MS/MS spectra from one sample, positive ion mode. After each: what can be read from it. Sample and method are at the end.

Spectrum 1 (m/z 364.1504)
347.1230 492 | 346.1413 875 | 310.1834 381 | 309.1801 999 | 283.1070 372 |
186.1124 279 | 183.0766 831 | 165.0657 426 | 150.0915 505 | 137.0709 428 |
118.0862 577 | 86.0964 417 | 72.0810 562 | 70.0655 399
Ion formula probably C17H22N3O6+. Confidence 0.57. tR 1.4 min.
Annotated peaks: 70.0655: C4H8N+; 72.0810: C4H10N+; 86.0964: C5H12N+; 118.0862: C5H12NO2+; 137.0709: C7H9N2O+; 150.0915: C9H12NO+; 165.0657: C8H9N2O2+; 183.0766: C8H11N2O3+; 186.1124: C9H16NO3+; 283.1070: C16H15N2O3+ (loss of CH7NO3); 346.1413: C17H20N3O5+ (loss of H2O); 347.1230: C17H19N2O6+ (loss of NH3)

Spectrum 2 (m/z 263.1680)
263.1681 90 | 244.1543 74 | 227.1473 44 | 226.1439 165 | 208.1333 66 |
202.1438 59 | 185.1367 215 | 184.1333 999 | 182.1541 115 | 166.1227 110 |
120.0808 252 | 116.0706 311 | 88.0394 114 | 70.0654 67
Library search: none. No formula scored well. tR 1.7 min.

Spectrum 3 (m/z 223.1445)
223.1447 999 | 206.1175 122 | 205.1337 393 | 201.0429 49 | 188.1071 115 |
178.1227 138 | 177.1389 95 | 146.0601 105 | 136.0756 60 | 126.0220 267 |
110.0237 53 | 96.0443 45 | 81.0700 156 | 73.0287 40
Ion formula probably C12H19N2O2+. Confidence 0.88. tR 1.5 min.
Annotated peaks: 73.0287: C3H5O2+; 81.0700: C6H9+; 96.0443: C5H6NO+; 110.0237: C5H4NO2+; 136.0756: C8H10NO+ (loss of C4H9NO); 146.0601: C9H8NO+ (loss of C3H11NO); 177.1389: C11H17N2+ (loss of CH2O2); 178.1227: C11H16NO+ (loss of CH3NO); 188.1071: C12H14NO+ (loss of H2O + NH3); 205.1337: C12H17N2O+ (loss of H2O); 206.1175: C12H16NO2+ (loss of NH3); 223.1447: C12H19N2O2+ (precursor)

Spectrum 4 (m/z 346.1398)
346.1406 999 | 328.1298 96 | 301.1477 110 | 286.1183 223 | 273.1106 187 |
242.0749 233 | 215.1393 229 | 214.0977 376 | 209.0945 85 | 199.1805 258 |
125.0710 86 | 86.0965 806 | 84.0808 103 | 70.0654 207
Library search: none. No formula scored well. Precursor loses H2O to 328.1298, C2H4O2 to 286.1183, C5H8O4 to 214.0977. Small ions: 86.0965 C5H12N+, 84.0808 C5H10N+, 70.0654 C4H8N+. Possible markers: 86.0965 (leucine or isoleucine immonium), 70.0654 (proline immonium). tR 1.5 min.

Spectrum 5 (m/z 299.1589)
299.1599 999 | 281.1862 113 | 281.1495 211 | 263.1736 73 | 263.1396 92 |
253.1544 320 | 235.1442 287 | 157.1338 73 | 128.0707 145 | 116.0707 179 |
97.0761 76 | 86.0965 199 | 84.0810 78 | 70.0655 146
Ion formula probably C14H23N2O5+. Class: Carboxylic acids and derivatives. Confidence 0.77. tR 1.6 min.
Annotated peaks: 70.0655: C4H8N+; 84.0810: C5H10N+; 86.0965: C5H12N+; 97.0761: C5H9N2+; 116.0707: C5H10NO2+; 128.0707: C6H10NO2+; 157.1338: C8H17N2O+; 235.1442: C13H19N2O2+ (loss of CH2O2 + H2O); 253.1544: C13H21N2O3+ (loss of CH2O2); 263.1396: C14H19N2O3+ (loss of 2 H2O); 281.1495: C14H21N2O4+ (loss of H2O); 299.1599: C14H23N2O5+ (precursor)

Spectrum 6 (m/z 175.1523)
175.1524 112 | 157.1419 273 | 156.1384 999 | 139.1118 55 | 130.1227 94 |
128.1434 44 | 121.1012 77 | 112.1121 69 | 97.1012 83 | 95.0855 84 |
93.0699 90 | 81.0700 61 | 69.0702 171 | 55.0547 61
Tentatively 9-aminononanoic acid, NCCCCCCCCC(=O)O (C9H19NO2, [M+H]+). What was isolated is the M+1 isotope of that ion. Confidence 0.62. tR 1.5 min.

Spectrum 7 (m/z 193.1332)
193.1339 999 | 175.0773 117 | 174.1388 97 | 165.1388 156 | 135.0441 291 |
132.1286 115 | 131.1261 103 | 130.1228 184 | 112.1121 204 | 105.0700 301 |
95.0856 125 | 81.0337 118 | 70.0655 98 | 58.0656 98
Ion formula probably C11H17N2O+. Confidence 0.59. tR 1.5 min.
Annotated peaks: 58.0656: C3H8N+; 70.0655: C4H8N+; 81.0337: C5H5O+; 95.0856: C7H11+ (loss of C4H6N2O); 105.0700: C8H9+ (loss of C3H8N2O); 112.1121: C7H14N+ (loss of C4H3NO); 165.1388: C10H17N2+ (loss of CO); 193.1339: C11H17N2O+ (precursor)

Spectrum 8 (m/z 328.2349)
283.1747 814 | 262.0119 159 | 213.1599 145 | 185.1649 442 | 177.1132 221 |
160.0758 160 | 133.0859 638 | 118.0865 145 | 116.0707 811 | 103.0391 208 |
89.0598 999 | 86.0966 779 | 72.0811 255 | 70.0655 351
Ion formula probably C14H34NO7+. Confidence 0.70. tR 1.5 min.
Annotated peaks: 89.0598: C4H9O2+; 103.0391: C4H7O3+; 133.0859: C6H13O3+; 177.1132: C8H17O4+; 283.1747: C12H27O7+ (loss of C2H7N)

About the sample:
Source given for the study: environmental samples
MS platform: Q Exactive
Preparation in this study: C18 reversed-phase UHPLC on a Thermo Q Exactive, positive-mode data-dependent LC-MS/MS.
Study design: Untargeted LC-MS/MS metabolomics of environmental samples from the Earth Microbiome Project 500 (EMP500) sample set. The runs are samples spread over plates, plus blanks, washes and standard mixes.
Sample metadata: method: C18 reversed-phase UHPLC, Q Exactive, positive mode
Project: EMP 500 Metabolomics
